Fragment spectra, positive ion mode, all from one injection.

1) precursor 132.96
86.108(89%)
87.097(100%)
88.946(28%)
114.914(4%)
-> Likely inorganic or metal-containing ion. A better scan would help confirm this. Estimated probability 0.78. Retention 3.9 min.

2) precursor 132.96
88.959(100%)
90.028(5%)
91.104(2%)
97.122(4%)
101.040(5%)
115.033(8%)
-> Likely inorganic or metal-containing ion. A better scan would help confirm this. Estimated probability 0.78. Retention 4.0 min.

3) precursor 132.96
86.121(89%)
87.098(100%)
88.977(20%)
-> Likely inorganic or metal-containing ion. A better scan would help confirm this. Estimated probability 0.78. Retention 4.1 min.

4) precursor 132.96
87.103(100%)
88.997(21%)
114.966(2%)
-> Likely inorganic or metal-containing ion. A better scan would help confirm this. Estimated probability 0.78. Retention 4.1 min.

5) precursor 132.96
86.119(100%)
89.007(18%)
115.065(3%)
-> Likely inorganic or metal-containing ion. A better scan would help confirm this. Estimated probability 0.78. Retention 4.0 min.

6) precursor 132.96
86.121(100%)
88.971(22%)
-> Likely inorganic or metal-containing ion. A better scan would help confirm this. Estimated probability 0.78. Retention 4.1 min.

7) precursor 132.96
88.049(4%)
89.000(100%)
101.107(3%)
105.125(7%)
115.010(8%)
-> Likely inorganic or metal-containing ion. A better scan would help confirm this. Estimated probability 0.78. Retention 3.9 min.

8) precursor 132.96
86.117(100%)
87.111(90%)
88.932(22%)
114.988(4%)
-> Likely inorganic or metal-containing ion. A better scan would help confirm this. Estimated probability 0.78. Retention 4.0 min.

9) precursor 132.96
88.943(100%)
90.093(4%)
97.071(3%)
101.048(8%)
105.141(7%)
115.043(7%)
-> Likely inorganic or metal-containing ion. A better scan would help confirm this. Estimated probability 0.78. Retention 4.0 min.

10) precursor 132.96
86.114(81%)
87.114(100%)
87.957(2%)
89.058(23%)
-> Likely inorganic or metal-containing ion. A better scan would help confirm this. Estimated probability 0.78. Retention 4.0 min.

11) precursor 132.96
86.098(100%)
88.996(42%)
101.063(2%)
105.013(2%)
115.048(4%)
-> Likely inorganic or metal-containing ion. A better scan would help confirm this. Estimated probability 0.78. Retention 3.9 min.

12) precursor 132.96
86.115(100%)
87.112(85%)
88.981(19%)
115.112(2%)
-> Likely inorganic or metal-containing ion. A better scan would help confirm this. Estimated probability 0.78. Retention 4.0 min.

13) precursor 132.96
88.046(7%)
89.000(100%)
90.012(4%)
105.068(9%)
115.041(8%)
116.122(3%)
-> Likely inorganic or metal-containing ion. A better scan would help confirm this. Estimated probability 0.78. Retention 3.9 min.

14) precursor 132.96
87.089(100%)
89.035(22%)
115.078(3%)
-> Likely inorganic or metal-containing ion. A better scan would help confirm this. Estimated probability 0.78. Retention 3.9 min.

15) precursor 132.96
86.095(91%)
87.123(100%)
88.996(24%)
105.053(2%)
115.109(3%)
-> Likely inorganic or metal-containing ion. A better scan would help confirm this. Estimated probability 0.78. Retention 4.1 min.

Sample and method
Acquired on: LTQ Orbitrap Velos (Thermo Scientific)
Run type: pooled QC
Data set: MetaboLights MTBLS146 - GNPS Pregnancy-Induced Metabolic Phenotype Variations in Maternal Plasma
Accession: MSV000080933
